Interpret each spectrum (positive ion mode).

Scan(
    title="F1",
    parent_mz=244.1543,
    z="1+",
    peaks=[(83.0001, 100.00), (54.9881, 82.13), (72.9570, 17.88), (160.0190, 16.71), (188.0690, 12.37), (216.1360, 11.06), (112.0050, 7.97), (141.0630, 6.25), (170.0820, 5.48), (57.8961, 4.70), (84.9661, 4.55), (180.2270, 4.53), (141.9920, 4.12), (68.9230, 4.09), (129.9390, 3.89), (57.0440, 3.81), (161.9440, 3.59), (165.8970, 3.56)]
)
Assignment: Tentative composition C12H22NO4+. Elutes at 33.9 min.

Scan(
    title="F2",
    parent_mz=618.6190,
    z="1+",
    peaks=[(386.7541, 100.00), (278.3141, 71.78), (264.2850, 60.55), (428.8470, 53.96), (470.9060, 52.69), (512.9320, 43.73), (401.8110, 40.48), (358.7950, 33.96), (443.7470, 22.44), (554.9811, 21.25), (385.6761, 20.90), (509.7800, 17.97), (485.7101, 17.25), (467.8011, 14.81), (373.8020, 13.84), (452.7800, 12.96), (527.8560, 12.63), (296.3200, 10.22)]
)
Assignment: Reads as inorganic or metal-containing ion. Confidence 0.65. Elutes at 33.9 min.

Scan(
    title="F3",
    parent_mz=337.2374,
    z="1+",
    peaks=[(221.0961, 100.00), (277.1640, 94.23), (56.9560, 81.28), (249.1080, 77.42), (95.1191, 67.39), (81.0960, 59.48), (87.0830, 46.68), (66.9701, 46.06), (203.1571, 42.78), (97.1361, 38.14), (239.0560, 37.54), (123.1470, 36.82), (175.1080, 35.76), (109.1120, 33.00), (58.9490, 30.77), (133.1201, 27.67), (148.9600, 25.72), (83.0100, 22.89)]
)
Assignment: Tentative composition C20H33O4+. Much of the strong signal is not assigned to this ion. Elutes at 33.9 min.

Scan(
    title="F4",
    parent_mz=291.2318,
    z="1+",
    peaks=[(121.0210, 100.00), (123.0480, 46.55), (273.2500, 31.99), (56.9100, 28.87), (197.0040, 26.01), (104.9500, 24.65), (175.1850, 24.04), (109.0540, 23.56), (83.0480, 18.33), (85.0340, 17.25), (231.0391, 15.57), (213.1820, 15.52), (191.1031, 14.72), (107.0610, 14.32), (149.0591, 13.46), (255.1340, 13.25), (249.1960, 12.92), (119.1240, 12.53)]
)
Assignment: Tentative composition C19H31O2+. Much of the strong signal is not assigned to this ion. Elutes at 33.9 min.

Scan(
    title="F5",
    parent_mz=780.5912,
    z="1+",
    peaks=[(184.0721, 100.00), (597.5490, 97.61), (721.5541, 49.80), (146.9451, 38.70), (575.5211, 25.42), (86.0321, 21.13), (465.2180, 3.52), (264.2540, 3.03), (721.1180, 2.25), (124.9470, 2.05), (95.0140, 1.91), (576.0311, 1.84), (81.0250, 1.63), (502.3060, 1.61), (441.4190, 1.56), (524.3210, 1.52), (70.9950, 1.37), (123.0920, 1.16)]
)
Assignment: Tentative composition C45H83NO7P+. Likely class: Glycerophospholipids. Confidence 0.76. Elutes at 33.9 min.
Assigned peaks: 184.0721: C5H15NO4P+

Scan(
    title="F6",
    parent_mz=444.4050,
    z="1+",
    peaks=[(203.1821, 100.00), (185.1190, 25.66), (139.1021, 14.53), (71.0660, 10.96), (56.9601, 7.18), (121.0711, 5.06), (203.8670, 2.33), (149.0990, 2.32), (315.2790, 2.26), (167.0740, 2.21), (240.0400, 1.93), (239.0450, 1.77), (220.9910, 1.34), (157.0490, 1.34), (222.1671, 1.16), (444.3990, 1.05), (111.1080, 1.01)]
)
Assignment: The ion is C26H54NO4+. This scan alone may not settle the call. Much of the strong signal is not assigned to this ion. Elutes at 33.9 min.

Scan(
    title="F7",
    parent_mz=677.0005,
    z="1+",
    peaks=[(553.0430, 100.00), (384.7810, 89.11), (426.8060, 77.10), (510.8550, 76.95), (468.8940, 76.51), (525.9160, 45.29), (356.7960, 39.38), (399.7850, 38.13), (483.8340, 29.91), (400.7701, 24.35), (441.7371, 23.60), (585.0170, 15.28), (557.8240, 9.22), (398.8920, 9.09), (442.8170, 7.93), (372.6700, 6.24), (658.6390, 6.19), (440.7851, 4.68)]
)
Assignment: Reads as inorganic or metal-containing ion. Confidence 0.65. Elutes at 33.9 min.

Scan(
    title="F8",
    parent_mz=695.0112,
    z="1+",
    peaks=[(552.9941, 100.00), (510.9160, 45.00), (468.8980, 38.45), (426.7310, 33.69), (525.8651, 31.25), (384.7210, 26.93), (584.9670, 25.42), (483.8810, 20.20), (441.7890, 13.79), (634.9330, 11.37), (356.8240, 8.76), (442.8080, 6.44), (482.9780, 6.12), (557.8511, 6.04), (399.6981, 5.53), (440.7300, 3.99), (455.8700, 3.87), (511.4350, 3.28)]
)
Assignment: Reads as inorganic or metal-containing ion. Confidence 0.65. Elutes at 33.9 min.

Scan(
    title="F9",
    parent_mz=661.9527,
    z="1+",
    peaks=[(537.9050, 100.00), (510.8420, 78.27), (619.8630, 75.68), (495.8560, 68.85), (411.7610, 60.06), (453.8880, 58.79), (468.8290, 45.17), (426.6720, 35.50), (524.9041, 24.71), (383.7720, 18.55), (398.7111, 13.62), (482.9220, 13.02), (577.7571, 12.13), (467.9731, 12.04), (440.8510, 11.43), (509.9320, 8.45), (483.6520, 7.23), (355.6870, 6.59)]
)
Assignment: Reads as inorganic or metal-containing ion. Confidence 0.65. Elutes at 33.9 min.

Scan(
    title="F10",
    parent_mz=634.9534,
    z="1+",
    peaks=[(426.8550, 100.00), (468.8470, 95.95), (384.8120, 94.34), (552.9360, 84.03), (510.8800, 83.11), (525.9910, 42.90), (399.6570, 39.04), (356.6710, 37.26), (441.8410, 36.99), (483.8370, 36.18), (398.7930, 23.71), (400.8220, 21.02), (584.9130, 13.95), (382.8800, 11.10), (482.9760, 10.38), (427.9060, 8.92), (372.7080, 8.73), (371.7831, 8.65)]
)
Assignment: Reads as inorganic or metal-containing ion. Confidence 0.65. Elutes at 33.9 min.

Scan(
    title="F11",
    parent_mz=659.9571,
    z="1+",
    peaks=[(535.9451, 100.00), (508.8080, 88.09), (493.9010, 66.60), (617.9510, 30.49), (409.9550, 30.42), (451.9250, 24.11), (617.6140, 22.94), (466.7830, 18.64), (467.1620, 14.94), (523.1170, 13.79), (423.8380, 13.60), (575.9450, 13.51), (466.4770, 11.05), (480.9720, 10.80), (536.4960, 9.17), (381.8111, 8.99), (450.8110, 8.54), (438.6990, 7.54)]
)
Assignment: Reads as inorganic or metal-containing ion. Confidence 0.65. Elutes at 33.9 min.

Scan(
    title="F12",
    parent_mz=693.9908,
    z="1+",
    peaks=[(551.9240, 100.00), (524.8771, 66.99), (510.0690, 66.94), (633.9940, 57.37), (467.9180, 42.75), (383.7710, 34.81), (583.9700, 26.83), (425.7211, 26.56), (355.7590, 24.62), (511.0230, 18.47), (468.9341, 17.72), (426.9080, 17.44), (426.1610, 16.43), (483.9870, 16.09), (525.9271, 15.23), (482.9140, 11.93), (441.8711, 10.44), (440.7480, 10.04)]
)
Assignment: Reads as inorganic or metal-containing ion. Confidence 0.65. Elutes at 33.9 min.

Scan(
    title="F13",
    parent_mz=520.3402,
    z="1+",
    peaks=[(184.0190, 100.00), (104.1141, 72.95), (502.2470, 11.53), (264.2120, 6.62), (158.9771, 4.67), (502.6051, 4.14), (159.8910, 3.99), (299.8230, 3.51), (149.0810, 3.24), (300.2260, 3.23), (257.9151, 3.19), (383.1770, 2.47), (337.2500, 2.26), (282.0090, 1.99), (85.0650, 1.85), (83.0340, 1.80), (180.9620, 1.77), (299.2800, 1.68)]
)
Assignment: The ion is C26H51NO7P+. This scan alone may not settle the call. Much of the strong signal is not assigned to this ion. Elutes at 33.9 min.

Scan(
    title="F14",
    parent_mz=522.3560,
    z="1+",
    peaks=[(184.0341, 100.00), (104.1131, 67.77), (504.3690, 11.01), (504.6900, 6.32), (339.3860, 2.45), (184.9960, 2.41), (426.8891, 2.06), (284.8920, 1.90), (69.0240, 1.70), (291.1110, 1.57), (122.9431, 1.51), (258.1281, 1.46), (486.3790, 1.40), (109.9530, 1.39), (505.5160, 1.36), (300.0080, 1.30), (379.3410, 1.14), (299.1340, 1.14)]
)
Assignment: Tentative composition C26H53NO7P+. This scan alone may not settle the call. Much of the strong signal is not assigned to this ion. Elutes at 33.9 min.

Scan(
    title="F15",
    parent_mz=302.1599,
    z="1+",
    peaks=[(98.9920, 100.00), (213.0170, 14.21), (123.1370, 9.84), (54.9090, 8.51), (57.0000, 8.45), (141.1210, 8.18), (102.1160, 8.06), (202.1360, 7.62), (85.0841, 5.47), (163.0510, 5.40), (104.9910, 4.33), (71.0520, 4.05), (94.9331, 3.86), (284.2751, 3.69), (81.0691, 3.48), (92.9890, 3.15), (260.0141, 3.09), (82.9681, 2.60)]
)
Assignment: The ion is C14H24NO6+. This scan alone may not settle the call. Much of the strong signal is not assigned to this ion. Elutes at 33.9 min.

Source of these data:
Source: Homo sapiens
Instrument: Orbitrap Eclipse
Sample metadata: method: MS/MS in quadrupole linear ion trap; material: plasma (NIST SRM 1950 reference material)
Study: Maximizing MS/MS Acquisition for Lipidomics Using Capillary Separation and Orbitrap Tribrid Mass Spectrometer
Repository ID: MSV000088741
